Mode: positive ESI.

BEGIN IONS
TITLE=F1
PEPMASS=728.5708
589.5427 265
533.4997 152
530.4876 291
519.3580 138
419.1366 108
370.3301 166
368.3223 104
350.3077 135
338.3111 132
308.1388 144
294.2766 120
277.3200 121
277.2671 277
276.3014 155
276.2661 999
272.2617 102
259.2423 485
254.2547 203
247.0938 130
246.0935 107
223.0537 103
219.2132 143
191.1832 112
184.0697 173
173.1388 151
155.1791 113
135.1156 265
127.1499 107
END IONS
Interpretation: Ion formula probably C41H78NO9+. This scan alone may not settle the call. tR 8.8 min.

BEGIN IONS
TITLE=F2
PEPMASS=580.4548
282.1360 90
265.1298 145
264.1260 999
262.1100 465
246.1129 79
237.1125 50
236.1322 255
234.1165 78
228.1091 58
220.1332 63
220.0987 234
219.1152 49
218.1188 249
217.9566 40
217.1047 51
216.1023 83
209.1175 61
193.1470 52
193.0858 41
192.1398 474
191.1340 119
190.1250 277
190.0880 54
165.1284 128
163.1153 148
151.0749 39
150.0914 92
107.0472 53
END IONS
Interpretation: Ion formula probably C34H62NO6+. This ion alone may not settle the call. Much of the strong signal is not assigned to this ion. tR 8.9 min.

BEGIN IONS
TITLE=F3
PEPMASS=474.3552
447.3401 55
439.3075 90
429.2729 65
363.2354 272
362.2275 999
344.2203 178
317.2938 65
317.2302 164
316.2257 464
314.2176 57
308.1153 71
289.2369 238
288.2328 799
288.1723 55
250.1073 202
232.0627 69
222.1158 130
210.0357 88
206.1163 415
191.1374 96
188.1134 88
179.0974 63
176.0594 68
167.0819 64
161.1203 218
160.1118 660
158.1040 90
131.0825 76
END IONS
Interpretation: Ion formula probably C29H48NO4+. Likely class: Piperidines. tR 8.9 min.
Assigned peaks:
- 344.2203 = C21H30NO3+ loss of C8H18O
- 316.2257 = C20H30NO2+ loss of C9H18O2
- 288.2328 = C19H30NO+ loss of C10H18O3
- 250.1073 = C13H16NO4+
- 206.1163 = C12H16NO2+
- 161.1203 = C11H15N+•
- 160.1118 = C11H14N+

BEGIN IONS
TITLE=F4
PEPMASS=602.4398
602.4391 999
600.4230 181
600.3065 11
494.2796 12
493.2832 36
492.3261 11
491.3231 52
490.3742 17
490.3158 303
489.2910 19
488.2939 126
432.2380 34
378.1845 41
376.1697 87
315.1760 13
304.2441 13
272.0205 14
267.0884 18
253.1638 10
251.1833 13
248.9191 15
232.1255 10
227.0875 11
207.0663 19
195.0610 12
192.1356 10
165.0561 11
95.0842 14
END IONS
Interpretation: Ion formula probably C34H61NNaO6+. This scan alone may not settle the call. tR 8.9 min.

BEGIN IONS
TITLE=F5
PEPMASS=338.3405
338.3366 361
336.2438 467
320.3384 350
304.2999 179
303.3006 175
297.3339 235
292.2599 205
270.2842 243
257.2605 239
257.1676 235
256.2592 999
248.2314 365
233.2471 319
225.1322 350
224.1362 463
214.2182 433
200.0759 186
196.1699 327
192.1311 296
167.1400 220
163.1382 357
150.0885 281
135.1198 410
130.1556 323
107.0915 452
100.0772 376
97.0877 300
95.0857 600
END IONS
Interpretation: Ion formula C22H44NO+; adduct and structure open. This scan alone may not settle the call. Much of the strong signal is not assigned to this ion. tR 8.9 min.

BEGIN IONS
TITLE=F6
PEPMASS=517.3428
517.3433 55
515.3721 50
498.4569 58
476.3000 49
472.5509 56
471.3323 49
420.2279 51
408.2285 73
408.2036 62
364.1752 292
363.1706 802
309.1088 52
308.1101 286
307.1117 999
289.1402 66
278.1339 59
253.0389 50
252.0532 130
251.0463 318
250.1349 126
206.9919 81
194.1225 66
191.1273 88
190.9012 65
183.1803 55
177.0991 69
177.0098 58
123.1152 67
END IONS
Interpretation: C31H50O4P+; most likely C31H49O4P as [M+H]+. No structure assigned. tR 8.9 min.
Assigned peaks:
- 517.3433 = C31H50O4P+ (precursor)
- 363.1706 = C20H28O4P+ loss of C11H22
- 307.1117 = C16H20O4P+
- 252.0532 = C12H13O4P+•
- 251.0463 = C12H12O4P+
Candidates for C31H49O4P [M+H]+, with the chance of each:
- 14% CC(C)OP(=O)(Oc1ccc(C(C)(C)C)cc1C(C)(C)C)Oc1ccc(C(C)(C)C)cc1C(C)(C)C (in silico)
- 6% CCCOP(=O)(Oc1ccc(C(C)(C)C)cc1C(C)(C)C)Oc1ccc(C(C)(C)C)cc1C(C)(C)C (in silico)
- 80% not listed

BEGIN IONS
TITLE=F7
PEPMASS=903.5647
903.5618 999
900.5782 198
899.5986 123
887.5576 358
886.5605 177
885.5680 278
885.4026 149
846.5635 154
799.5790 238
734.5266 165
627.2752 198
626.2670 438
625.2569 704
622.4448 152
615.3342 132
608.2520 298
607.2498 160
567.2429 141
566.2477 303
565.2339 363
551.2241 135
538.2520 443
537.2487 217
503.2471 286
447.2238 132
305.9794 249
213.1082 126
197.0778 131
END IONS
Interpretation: Ion formula probably C55H75N4O7+. This scan alone may not settle the call. tR 8.9 min.
Assigned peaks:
- 903.5618 = C55H75N4O7+ (precursor)
- 886.5605 = C55H74N4O6+•
- 846.5635 = C53H74N4O5+•
- 608.2520 = C36H36N2O7+•
- 565.2339 = C34H33N2O6+
- 538.2520 = C29H36N3O7+
- 537.2487 = C32H33N4O4+
- 447.2238 = C22H31N4O6+
- 213.1082 = C6H17N2O6+
- 197.0778 = C5H13N2O6+
Candidates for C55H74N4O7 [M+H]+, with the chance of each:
- 13% C=Cc1c(C)c2cc3nc(c4c5nc(cc6[nH]c(cc1[nH]2)c(C)c6CC)C(C)=C5C(=O)OC4(O)C(=O)OC)C(CCC(=O)OCC=C(C)CCCC(C)CCCC(C)CCCC(C)C)C3C
- 6% C=Cc1c(C)c2cc3nc(c4c5nc(cc6[nH]c(cc1[nH]2)c(C)c6CC)C(C)=C5C1(O)OOC41C(=O)OC)C(CCC(=O)OCC=C(C)CCCC(C)CCCC(C)CCCC(C)C)C3C
- 81% not listed

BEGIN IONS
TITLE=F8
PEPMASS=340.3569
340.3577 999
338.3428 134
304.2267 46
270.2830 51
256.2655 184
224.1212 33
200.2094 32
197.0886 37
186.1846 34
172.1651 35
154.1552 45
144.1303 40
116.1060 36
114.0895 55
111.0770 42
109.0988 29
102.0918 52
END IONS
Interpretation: C22H46NO+; most likely C22H45NO as [M+H]+. No structure assigned. tR 9.0 min.

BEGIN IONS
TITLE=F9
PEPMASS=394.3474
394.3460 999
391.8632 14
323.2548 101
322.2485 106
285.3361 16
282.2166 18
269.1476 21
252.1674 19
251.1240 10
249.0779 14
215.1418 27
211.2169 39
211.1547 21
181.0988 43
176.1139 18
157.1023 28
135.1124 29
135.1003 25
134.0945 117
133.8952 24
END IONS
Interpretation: Ion formula probably C28H44N+. tR 9.0 min.

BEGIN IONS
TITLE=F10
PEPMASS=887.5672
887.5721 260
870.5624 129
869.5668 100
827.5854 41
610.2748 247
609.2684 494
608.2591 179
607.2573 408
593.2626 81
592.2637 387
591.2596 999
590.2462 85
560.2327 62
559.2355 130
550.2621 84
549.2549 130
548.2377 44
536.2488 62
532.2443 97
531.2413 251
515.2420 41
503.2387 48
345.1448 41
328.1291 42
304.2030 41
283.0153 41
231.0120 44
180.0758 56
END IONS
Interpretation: Ion formula probably C55H75N4O6+. This scan alone may not settle the call. tR 9.1 min.
Assigned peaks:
- 887.5721 = C55H75N4O6+ (precursor)
- 870.5624 = C55H74N4O5+•
- 610.2748 = C35H38N4O6+•
- 609.2684 = C35H37N4O6+
- 607.2573 = C35H35N4O6+
- 591.2596 = C35H35N4O5+
- 559.2355 = C34H31N4O4+
- 550.2621 = C35H36NO5+
- 549.2549 = C35H35NO5+•
- 531.2413 = C33H31N4O3+
- 345.1448 = C18H21N2O5+
- 328.1291 = C17H18N3O4+
- 304.2030 = C17H26N3O2+
- 180.0758 = C8H10N3O2+
Candidates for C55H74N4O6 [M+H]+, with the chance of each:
- 12% Bacteriochlorophyll B, CC=C1c2cc3[nH]c4c(c3C)C(=O)C(C(=O)OC)c4c3nc(cc4[nH]c(cc(n2)C1C)c(C(C)=O)c4C)C(C)C3CCC(=O)OCC=C(C)CCCC(C)CCCC(C)CCCC(C)C
- 88% not listed

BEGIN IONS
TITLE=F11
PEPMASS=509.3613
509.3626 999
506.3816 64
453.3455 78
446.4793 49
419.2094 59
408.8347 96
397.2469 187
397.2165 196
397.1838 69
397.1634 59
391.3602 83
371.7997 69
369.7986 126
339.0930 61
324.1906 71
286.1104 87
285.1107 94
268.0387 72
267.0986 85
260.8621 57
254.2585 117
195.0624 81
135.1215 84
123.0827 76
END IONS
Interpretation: Ion formula probably C31H50NaO4+. This ion alone may not settle the call. tR 9.1 min.

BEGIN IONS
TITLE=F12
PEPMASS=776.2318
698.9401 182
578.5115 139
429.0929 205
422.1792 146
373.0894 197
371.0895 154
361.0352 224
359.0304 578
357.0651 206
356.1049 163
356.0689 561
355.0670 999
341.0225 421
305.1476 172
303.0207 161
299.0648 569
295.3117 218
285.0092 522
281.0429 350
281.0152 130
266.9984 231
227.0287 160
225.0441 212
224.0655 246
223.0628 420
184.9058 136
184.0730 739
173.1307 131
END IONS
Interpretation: Reads as siloxane background ion. This scan alone may not settle the call. tR 9.1 min.

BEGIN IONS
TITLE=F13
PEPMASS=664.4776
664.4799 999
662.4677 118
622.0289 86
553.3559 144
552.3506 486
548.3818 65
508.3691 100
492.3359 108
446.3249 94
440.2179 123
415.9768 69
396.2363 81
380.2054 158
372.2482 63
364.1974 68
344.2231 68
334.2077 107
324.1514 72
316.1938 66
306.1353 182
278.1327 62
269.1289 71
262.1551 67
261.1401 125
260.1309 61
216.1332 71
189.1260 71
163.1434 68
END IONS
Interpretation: Ion formula probably C38H66NO8+. This scan alone may not settle the call. tR 9.1 min.

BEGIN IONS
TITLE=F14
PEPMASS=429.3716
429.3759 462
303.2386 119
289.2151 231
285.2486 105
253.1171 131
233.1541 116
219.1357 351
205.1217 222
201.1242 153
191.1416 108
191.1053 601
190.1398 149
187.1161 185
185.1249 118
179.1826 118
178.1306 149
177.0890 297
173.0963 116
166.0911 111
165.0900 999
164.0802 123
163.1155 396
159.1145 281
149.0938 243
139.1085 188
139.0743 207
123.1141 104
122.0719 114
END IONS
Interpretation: Ion formula C29H49O2+; adduct and structure open. tR 9.2 min.

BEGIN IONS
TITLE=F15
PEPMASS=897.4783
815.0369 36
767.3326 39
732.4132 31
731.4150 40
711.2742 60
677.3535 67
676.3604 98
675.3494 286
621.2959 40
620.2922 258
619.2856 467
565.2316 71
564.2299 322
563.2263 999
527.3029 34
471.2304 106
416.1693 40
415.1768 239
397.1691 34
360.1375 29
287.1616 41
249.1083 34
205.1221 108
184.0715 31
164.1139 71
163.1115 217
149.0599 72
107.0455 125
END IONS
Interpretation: Ion formula probably C53H69O12+. tR 9.2 min.
Assigned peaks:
- 675.3494 = C40H51O9+
- 563.2263 = C32H35O9+
- 471.2304 = C34H31O2+
- 415.1768 = C23H27O7+
- 205.1221 = C13H17O2+
- 163.1115 = C11H15O+
- 149.0599 = C9H9O2+
Candidates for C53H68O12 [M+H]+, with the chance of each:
- 14% CC(C)(C)c1cc(CCC(=O)OCC(COC(=O)CCc2ccc(O)cc2)(COC(=O)CCc2ccc(O)cc2)COC(=O)CCc2cc(C(C)(C)C)c(O)c(C(C)(C)C)c2)ccc1O (in silico)
- 86% not listed

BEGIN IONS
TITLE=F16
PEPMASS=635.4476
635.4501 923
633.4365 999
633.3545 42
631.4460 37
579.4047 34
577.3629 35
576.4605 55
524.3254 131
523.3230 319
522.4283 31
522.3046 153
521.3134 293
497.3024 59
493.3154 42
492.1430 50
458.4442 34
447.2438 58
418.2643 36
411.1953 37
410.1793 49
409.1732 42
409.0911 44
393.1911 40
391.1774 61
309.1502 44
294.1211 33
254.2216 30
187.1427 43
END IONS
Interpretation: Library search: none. Formula candidates: C37H63O8+ 0.09. tR 9.3 min.

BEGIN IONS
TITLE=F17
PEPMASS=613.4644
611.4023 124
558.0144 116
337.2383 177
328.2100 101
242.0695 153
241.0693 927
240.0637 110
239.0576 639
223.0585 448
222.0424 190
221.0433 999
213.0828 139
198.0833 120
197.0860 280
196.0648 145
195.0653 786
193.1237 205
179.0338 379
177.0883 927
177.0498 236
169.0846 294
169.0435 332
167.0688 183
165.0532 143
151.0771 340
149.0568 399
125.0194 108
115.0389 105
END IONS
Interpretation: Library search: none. No confident formula. Low-mass fragments fit 115.0389 C5H7O3+. tR 9.3 min.

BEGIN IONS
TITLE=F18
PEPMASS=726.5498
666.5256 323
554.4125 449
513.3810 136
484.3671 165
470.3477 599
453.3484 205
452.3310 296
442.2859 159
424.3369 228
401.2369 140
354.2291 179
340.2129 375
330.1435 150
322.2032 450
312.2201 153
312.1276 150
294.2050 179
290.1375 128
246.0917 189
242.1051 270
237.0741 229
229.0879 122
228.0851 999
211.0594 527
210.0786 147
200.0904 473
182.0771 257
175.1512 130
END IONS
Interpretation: Ion formula probably C41H76NO9+. tR 9.3 min.
Assigned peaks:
- 666.5256 = C39H72NO7+ loss of C2H4O2
- 513.3810 = C29H53O7+
- 484.3671 = C27H50NO6+
- 470.3477 = C26H48NO6+
- 453.3484 = C26H47NO5+•
- 354.2291 = C19H32NO5+
- 340.2129 = C18H30NO5+
- 322.2032 = C18H28NO4+
- 312.1276 = C11H22NO9+
- 294.2050 = C17H28NO3+
- 290.1375 = C16H20NO4+
- 246.0917 = C17H12NO+
- 237.0741 = C12H13O5+
- 228.0851 = C10H14NO5+
- 211.0594 = C10H11O5+
- 200.0904 = C9H14NO4+

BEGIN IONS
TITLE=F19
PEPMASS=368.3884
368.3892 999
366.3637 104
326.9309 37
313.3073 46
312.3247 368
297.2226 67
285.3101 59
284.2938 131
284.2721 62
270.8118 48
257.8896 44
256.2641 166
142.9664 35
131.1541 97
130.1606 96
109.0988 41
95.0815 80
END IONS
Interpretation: Ion formula probably C24H50NO+. tR 9.3 min.

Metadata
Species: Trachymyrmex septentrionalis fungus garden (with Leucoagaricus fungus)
Instrument: maXis
Study design: Fungus gardens of the ant Trachymyrmex septentrionalis were collected from colonies at several sites and extracted with dichloromethane-methanol. The study is a survey of fungus garden chemistry by LC-MS/MS, with solvent blanks and standard mixes as controls.
Method: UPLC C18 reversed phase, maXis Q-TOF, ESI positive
Material: fungus garden
Setting: Florida (colony collection site)
Latitude and longitude as deposited: 30.34 N, 84.25 W
Health: healthy
Extract: dichloromethane-methanol 2:1
Dataset: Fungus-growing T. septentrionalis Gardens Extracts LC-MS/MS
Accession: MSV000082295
